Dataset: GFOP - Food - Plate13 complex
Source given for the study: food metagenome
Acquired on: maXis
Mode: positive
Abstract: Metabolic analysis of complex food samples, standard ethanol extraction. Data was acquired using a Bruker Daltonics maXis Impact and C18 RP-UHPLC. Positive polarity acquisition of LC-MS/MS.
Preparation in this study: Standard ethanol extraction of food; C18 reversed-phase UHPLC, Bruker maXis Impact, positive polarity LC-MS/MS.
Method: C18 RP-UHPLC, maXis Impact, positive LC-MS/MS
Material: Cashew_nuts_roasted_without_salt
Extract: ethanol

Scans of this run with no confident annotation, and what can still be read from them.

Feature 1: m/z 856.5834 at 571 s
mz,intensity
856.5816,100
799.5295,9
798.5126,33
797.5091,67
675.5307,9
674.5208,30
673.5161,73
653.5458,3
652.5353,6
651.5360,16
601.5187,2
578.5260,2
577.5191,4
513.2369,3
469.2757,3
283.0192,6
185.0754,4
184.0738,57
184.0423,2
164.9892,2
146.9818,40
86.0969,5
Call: Tentatively the lipid PC 40:6 (C48H84NO8P, [M+Na]+).
Annotated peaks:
- 86.0969 C5H12N+
- 146.9818 C2H5NaO4P+
- 577.5191 C37H69O4+
- 797.5091 C45H75NaO8P+ (loss of C3H9N)
- 856.5816 precursor

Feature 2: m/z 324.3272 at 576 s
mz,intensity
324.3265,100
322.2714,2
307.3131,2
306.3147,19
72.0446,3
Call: Ion C21H42NO+, likely [M+H]+ of C21H41NO; structure open.
Annotated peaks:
- 72.0446 C3H6NO+
- 306.3147 C21H40N+ (loss of H2O)
- 324.3265 precursor

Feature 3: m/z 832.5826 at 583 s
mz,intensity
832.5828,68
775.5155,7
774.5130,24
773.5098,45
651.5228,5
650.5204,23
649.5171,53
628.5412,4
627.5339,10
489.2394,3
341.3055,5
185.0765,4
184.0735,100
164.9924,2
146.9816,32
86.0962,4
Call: Ion formula probably C46H84NNaO8P+. Class: Glycerophospholipids.
Annotated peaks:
- 86.0962 C5H12N+
- 146.9816 C2H5NaO4P+
- 341.3055 C21H41O3+
- 773.5098 C43H75NaO8P+ (loss of C3H9N)
- 774.5130 C43H76NaO8P+•
- 832.5828 precursor

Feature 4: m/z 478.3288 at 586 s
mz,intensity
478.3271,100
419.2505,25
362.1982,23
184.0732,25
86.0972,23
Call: Ion formula probably C24H49NO6P+.

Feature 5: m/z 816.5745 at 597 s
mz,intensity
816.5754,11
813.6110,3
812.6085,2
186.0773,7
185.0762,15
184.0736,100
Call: Tentatively the lipid PC 36:3;O2 (C44H82NO10P, [M+H]+).
Annotated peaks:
- 184.0736 C5H15NO4P+
- 816.5754 precursor

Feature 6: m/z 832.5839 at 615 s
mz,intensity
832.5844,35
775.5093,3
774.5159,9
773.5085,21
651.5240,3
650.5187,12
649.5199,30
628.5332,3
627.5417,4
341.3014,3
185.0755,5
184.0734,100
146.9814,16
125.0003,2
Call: Ion formula probably C46H84NNaO8P+. Class: Glycerophospholipids.
Annotated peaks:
- 146.9814 C2H5NaO4P+
- 649.5199 C43H69O4+
- 773.5085 C43H75NaO8P+ (loss of C3H9N)
- 832.5844 precursor

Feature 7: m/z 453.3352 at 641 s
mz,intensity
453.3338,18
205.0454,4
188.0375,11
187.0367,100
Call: Ion formula probably C28H46NaO3+.
Candidates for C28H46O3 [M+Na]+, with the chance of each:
- 0.11 Cc1c(O)cc2c(c1C=O)OC(C)(CCCC(C)CCCC(C)CCCC(C)C)CC2
- 0.10 Cc1cc(O)c(C=O)c2c1OC(C)(CCCC(C)CCCC(C)CCCC(C)C)CC2
- 0.06 CC(=O)c1c(O)ccc2c1OC(C)(CCCC(C)CCCC(C)CCCC(C)C)CC2
- 0.04 CC(=O)c1cc2c(cc1O)OC(C)(CCCC(C)CCCC(C)CCCC(C)C)CC2
- 0.69 other
Annotated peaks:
- 187.0367 C9H8NaO3+
- 453.3338 precursor

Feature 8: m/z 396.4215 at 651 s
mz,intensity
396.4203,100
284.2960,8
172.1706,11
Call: Ion formula probably C26H54NO+. This scan alone may not settle the call.

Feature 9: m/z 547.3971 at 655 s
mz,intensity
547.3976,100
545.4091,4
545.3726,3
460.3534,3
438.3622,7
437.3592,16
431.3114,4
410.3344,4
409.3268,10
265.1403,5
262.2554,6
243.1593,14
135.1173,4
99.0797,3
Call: Ion formula probably C31H56NaO6+.
Annotated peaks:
- 99.0797 C6H11O+
- 135.1173 C10H15+
- 243.1593 C13H23O4+
- 265.1403 C13H22NaO4+
- 409.3268 C23H46NaO4+
- 431.3114 C25H44NaO4+
- 437.3592 C25H50NaO4+
- 547.3976 precursor

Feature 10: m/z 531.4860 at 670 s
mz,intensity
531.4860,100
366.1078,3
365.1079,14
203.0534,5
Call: The ion is C32H64N2NaO2+. Another ion of the same compound would help confirm this.

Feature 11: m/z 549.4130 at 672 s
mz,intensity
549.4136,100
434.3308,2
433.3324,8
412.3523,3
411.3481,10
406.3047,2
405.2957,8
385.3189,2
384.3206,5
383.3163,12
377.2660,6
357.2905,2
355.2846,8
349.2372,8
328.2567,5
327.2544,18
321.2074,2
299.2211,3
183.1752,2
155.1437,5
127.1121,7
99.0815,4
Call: The ion is C31H58NaO6+. This scan alone may not settle the call.
Annotated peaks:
- 127.1121 C8H15O+
- 155.1437 C10H19O+
- 299.2211 C17H31O4+
- 355.2846 C21H39O4+
- 377.2660 C21H38NaO4+
- 383.3163 C23H43O4+
- 405.2957 C23H42NaO4+
- 411.3481 C25H47O4+
- 549.4136 precursor

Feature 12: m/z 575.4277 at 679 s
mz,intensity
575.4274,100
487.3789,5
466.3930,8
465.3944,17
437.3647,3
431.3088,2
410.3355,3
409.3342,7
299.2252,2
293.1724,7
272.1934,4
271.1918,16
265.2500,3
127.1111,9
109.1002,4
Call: Ion formula probably C33H60NaO6+.
Annotated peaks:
- 109.1002 C8H13+
- 127.1111 C8H15O+
- 265.2500 C16H34NaO+
- 293.1724 C15H26NaO4+
- 465.3944 C29H53O4+
- 487.3789 C31H51O4+ (loss of C2H9NaO2)
- 575.4274 precursor

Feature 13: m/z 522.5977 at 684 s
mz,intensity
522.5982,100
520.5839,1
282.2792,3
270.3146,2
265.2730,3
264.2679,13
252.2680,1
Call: Ion C36H76N+, likely [M+H]+ of C36H75N; structure open.

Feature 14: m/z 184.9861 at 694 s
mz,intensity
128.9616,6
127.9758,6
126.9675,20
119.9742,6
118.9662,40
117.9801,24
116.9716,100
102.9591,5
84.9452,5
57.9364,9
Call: Likely inorganic or metal-containing ion.

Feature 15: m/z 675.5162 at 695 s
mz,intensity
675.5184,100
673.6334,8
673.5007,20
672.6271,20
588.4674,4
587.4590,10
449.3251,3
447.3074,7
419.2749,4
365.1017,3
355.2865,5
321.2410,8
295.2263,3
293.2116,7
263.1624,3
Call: Ion formula probably C39H72NaO7+. This scan alone may not settle the call.

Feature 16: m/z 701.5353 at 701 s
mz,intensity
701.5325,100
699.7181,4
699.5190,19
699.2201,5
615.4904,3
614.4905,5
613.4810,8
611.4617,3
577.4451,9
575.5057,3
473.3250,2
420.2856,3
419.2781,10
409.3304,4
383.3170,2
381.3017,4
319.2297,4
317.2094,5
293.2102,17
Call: Ion formula probably C41H74NaO7+.
Annotated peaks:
- 293.2102 C18H29O3+
- 409.3304 C25H45O4+
- 473.3250 C27H46NaO5+
- 611.4617 C37H64NaO5+ (loss of C4H10O2)
- 614.4905 C39H66O5+•
- 701.5325 precursor

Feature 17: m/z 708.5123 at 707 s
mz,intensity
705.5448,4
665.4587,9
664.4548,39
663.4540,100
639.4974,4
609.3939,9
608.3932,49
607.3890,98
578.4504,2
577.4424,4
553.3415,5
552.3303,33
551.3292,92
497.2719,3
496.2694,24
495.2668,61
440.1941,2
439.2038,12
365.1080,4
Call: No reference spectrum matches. Formula candidates: C44H71NO4P+ (63% of fragment height). Mass differences fit C2H7N to 663.4540.

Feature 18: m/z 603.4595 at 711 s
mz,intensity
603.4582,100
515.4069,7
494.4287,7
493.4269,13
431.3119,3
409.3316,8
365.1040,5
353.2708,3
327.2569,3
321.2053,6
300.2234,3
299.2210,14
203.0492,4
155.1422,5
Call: Ion formula probably C35H64NaO6+.
Annotated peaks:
- 155.1422 C10H19O+
- 299.2210 C17H31O4+
- 321.2053 C19H29O4+
- 409.3316 C25H45O4+
- 431.3119 C25H44NaO4+
- 603.4582 precursor

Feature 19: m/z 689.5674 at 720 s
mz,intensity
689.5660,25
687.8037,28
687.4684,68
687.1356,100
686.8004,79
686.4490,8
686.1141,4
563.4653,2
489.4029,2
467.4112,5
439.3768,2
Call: Ion formula probably C41H78NaO6+. Some main peaks are unassigned, so the spectrum may be mixed.

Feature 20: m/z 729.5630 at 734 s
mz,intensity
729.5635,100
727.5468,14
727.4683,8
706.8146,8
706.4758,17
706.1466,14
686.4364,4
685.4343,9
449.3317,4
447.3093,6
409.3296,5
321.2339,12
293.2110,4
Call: Ion formula probably C43H78NaO7+. This scan alone may not settle the call.

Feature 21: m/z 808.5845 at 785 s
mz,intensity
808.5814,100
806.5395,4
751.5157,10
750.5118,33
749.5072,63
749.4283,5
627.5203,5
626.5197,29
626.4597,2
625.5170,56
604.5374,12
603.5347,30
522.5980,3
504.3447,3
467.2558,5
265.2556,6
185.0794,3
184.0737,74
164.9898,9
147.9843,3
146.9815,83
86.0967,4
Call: The ion is C44H84NNaO8P+. This scan alone may not settle the call.
Annotated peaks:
- 86.0967 C5H12N+
- 146.9815 C2H5NaO4P+
- 504.3447 C26H51NO6P+
- 603.5347 C39H71O4+
- 749.5072 C41H75NaO8P+ (loss of C3H9N)
- 808.5814 precursor
